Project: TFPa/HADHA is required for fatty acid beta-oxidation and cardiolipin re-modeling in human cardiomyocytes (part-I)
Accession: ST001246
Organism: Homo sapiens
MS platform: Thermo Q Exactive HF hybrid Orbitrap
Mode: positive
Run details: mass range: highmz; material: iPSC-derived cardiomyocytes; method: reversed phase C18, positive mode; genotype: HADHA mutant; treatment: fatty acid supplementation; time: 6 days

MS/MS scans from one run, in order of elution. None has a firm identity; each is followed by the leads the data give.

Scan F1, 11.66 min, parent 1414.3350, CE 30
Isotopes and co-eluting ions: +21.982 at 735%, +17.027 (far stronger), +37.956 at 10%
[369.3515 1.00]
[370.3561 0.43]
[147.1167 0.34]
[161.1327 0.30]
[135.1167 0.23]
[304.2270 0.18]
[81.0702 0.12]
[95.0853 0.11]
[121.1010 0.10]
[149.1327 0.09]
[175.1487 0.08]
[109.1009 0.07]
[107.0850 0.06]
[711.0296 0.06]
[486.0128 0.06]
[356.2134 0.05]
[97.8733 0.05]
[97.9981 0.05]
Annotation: Small ions: 161.1327 C12H17+, 149.1327 C11H17+, 147.1167 C11H15+, 135.1167 C10H15+, 121.1010 C9H13+, 109.1009 C8H13+, 107.0850 C8H11+, 95.0853 C7H11+, 81.0702 C6H9+. Formula: undetermined. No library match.

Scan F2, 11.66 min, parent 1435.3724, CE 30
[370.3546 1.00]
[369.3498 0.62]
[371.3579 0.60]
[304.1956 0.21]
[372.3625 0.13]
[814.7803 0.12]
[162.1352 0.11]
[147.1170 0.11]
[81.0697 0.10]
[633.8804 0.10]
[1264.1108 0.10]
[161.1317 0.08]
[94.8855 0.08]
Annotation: Small ions: 161.1317 C12H17+, 147.1170 C11H15+, 81.0697 C6H9+. Formula: undetermined. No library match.

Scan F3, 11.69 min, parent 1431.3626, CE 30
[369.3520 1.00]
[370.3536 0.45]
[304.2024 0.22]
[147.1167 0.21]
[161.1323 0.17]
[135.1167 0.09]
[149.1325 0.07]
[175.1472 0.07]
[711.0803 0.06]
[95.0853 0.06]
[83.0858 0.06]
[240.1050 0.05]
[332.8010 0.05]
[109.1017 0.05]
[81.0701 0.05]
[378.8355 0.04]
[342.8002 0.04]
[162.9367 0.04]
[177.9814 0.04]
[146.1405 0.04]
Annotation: Small ions: 161.1323 C12H17+, 149.1325 C11H17+, 147.1167 C11H15+, 135.1167 C10H15+, 95.0853 C7H11+, 83.0858 C6H11+. Formula: undetermined. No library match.

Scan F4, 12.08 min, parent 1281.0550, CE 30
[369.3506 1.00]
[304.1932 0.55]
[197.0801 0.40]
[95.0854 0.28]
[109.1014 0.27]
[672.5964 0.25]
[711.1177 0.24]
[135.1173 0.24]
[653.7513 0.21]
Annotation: Small ions: 135.1173 C10H15+, 109.1014 C8H13+, 95.0854 C7H11+. Formula: undetermined. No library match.

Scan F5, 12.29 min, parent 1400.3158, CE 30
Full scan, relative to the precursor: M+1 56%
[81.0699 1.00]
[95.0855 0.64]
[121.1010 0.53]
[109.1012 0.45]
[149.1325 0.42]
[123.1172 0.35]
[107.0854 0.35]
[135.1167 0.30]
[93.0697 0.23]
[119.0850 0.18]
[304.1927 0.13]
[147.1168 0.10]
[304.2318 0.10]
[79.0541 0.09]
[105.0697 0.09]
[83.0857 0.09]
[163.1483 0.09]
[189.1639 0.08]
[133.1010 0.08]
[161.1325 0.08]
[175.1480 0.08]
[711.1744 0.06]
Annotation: Small ions: 163.1483 C12H19+, 161.1325 C12H17+, 149.1325 C11H17+, 147.1168 C11H15+, 135.1167 C10H15+, 133.1010 C10H13+, 123.1172 C9H15+, 121.1010 C9H13+, 119.0850 C9H11+, 109.1012 C8H13+, 107.0854 C8H11+, 105.0697 C8H9+, 95.0855 C7H11+, 93.0697 C7H9+, 83.0857 C6H11+, 81.0699 C6H9+, 79.0541 C6H7+. Formula: undetermined. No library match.
